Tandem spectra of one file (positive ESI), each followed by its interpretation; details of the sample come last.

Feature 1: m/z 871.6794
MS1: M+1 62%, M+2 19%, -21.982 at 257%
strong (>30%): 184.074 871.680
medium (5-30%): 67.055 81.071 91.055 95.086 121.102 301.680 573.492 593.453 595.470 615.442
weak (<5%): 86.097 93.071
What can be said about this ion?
By mass alone: 121.102 C9H13+, 95.086 C7H11+, 93.071 C7H9+, 91.055 C7H7+, 86.097 C5H12N+, 81.071 C6H9+, 67.055 C5H7+. Formula: undetermined. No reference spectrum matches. Observed at 13.7 min.

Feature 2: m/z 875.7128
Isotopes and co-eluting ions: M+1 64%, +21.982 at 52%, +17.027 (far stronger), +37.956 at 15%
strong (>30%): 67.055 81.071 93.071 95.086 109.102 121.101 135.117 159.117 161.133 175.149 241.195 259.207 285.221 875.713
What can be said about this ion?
Ion C57H95O6+, likely [M+H]+ of C57H94O6; structure open. This scan alone may not settle the call. Estimated probability 0.87. Observed at 13.8 min.
Annotated peaks: 67.055 C5H7+ | 81.071 C6H9+ | 93.071 C7H9+ | 95.086 C7H11+ | 109.102 C8H13+ | 121.101 C9H13+ | 135.117 C10H15+ | 159.117 C12H15+ | 161.133 C12H17+ | 175.149 C13H19+ | 241.195 C18H25+ | 259.207 C18H27O+ | 875.713 precursor

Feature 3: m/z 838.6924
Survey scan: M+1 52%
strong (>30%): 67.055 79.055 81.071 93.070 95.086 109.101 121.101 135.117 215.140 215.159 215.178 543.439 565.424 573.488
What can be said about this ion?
Tentative composition C53H92NO6+. Observed at 13.5 min.
Annotated peaks: 67.055 C5H7+ | 79.055 C6H7+ | 81.071 C6H9+ | 93.070 C7H9+ | 95.086 C7H11+ | 109.101 C8H13+ | 121.101 C9H13+ | 135.117 C10H15+ | 573.488 C37H65O4+

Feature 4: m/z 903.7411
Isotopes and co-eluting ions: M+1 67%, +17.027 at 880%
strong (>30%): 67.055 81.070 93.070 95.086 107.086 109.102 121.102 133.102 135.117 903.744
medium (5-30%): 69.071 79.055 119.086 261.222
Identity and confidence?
Tentative composition C59H99O6+. Observed at 13.9 min.
Annotated peaks: 67.055 C5H7+ | 69.071 C5H9+ | 79.055 C6H7+ | 81.070 C6H9+ | 93.070 C7H9+ | 95.086 C7H11+ | 107.086 C8H11+ | 109.102 C8H13+ | 119.086 C9H11+ | 121.102 C9H13+ | 133.102 C10H13+ | 135.117 C10H15+ | 261.222 C18H29O+ | 903.744 precursor

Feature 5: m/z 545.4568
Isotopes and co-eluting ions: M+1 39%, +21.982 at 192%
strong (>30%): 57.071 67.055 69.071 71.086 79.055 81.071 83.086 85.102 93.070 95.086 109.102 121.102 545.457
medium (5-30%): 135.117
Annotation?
Tentative composition C35H61O4+. Estimated probability 0.70. Observed at 13.5 min.
Annotated peaks: 57.071 C4H9+ | 67.055 C5H7+ | 69.071 C5H9+ | 71.086 C5H11+ | 79.055 C6H7+ | 81.071 C6H9+ | 83.086 C6H11+ | 85.102 C6H13+ | 93.070 C7H9+ | 95.086 C7H11+ | 109.102 C8H13+ | 121.102 C9H13+ | 135.117 C10H15+ | 545.457 precursor

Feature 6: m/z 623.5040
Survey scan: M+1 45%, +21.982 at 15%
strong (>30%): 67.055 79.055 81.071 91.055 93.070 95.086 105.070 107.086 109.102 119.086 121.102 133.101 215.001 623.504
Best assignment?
Tentative composition C41H67O4+. Observed at 13.6 min.
Annotated peaks: 67.055 C5H7+ | 79.055 C6H7+ | 81.071 C6H9+ | 91.055 C7H7+ | 93.070 C7H9+ | 95.086 C7H11+ | 105.070 C8H9+ | 107.086 C8H11+ | 109.102 C8H13+ | 119.086 C9H11+ | 121.102 C9H13+ | 133.101 C10H13+ | 623.504 precursor

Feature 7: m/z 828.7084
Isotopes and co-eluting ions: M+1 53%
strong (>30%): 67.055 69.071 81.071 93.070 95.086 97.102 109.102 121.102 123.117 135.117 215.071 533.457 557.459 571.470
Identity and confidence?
Ion C52H94NO6+, likely [M+NH4]+ of C52H90O6; structure open. Class: Glycerolipids. Estimated probability 0.94. Observed at 13.5 min.
Annotated peaks: 67.055 C5H7+ | 69.071 C5H9+ | 81.071 C6H9+ | 93.070 C7H9+ | 95.086 C7H11+ | 97.102 C7H13+ | 109.102 C8H13+ | 121.102 C9H13+ | 123.117 C9H15+ | 135.117 C10H15+ | 215.071 C13H11O3+ | 533.457 C34H61O4+ | 557.459 C36H61O4+

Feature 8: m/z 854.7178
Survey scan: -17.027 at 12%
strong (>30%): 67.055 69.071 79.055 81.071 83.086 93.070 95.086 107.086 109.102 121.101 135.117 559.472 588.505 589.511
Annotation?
Tentative composition C54H94NO6+. What was isolated is the M+2 isotope of that ion. Estimated probability 0.81. Observed at 13.5 min.

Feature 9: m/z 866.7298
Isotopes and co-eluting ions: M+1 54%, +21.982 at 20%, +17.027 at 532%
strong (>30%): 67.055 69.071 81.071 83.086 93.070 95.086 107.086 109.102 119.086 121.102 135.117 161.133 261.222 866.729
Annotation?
Tentative composition C56H97O6+. Observed at 14.0 min.

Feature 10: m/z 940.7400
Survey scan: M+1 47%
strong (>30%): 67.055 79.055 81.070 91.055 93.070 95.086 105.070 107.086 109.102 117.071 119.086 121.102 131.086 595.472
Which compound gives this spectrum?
Ion formula C61H98NO6+; adduct and structure open. Estimated probability 1.00. Observed at 13.5 min.
Annotated peaks: 67.055 C5H7+ | 79.055 C6H7+ | 81.070 C6H9+ | 91.055 C7H7+ | 93.070 C7H9+ | 95.086 C7H11+ | 105.070 C8H9+ | 107.086 C8H11+ | 109.102 C8H13+ | 117.071 C9H9+ | 119.086 C9H11+ | 121.102 C9H13+ | 131.086 C10H11+

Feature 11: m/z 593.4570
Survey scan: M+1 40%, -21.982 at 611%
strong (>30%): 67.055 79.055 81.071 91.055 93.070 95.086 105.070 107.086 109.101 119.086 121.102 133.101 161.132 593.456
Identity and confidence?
Ion C39H61O4+, likely [M+H-H2O]+ of C39H62O5; structure open. Estimated probability 0.80. Observed at 13.8 min.
Annotated peaks: 67.055 C5H7+ | 79.055 C6H7+ | 81.071 C6H9+ | 91.055 C7H7+ | 93.070 C7H9+ | 95.086 C7H11+ | 105.070 C8H9+ | 107.086 C8H11+ | 109.101 C8H13+ | 119.086 C9H11+ | 121.102 C9H13+ | 133.101 C10H13+ | 161.132 C12H17+ | 593.456 precursor

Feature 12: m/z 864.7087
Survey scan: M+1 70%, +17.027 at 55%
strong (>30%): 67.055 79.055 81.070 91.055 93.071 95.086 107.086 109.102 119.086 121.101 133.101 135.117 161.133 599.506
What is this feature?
Tentative composition C55H94NO6+. Observed at 13.6 min.
Annotated peaks: 67.055 C5H7+ | 79.055 C6H7+ | 81.070 C6H9+ | 91.055 C7H7+ | 93.071 C7H9+ | 95.086 C7H11+ | 107.086 C8H11+ | 109.102 C8H13+ | 119.086 C9H11+ | 121.101 C9H13+ | 133.101 C10H13+ | 135.117 C10H15+ | 161.133 C12H17+ | 599.506 C39H67O4+

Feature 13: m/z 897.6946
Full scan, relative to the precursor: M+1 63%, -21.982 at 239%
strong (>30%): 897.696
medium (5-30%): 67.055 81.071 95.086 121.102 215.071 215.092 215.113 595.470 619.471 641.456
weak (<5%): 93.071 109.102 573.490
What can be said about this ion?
Tentative composition C57H94NaO6+. Observed at 13.8 min.
Annotated peaks: 67.055 C5H7+ | 81.071 C6H9+ | 93.071 C7H9+ | 95.086 C7H11+ | 109.102 C8H13+ | 121.102 C9H13+ | 215.071 C13H11O3+ | 215.092 C10H15O5+ | 573.490 C37H65O4+ | 619.471 C39H64NaO4+ | 641.456 C41H62NaO4+ | 897.696 precursor

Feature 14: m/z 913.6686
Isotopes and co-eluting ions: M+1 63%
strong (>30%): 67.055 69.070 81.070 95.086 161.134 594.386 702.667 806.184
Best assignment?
Tentative composition C57H94KO6+. Observed at 13.7 min.
Annotated peaks: 67.055 C5H7+ | 69.070 C5H9+ | 81.070 C6H9+ | 95.086 C7H11+ | 161.134 C12H17+ | 594.386 C39H55KO2+•

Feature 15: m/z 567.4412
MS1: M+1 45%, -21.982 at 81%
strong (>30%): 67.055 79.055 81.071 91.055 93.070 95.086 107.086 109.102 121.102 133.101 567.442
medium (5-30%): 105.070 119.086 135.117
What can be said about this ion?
Tentative composition C37H59O4+. Observed at 13.7 min.
Annotated peaks: 67.055 C5H7+ | 79.055 C6H7+ | 81.071 C6H9+ | 91.055 C7H7+ | 93.070 C7H9+ | 95.086 C7H11+ | 105.070 C8H9+ | 107.086 C8H11+ | 109.102 C8H13+ | 119.086 C9H11+ | 121.102 C9H13+ | 133.101 C10H13+ | 135.117 C10H15+ | 567.442 precursor

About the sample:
Source: Danio rerio
Mass spectrometer: Thermo Q Exactive HF-X Orbitrap
Preparation in this study: Whole zebrafish (4 weeks) homogenized in MTBE/methanol/water; upper phase dried, reconstituted in IPA. Reversed-phase C18 UPLC, Q Exactive, positive/negative switching, data-dependent MS/MS; LipidSearch.
Method: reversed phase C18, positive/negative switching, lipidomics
Genotype: wild type
Material: muscle
Time: 4 weeks
Sample: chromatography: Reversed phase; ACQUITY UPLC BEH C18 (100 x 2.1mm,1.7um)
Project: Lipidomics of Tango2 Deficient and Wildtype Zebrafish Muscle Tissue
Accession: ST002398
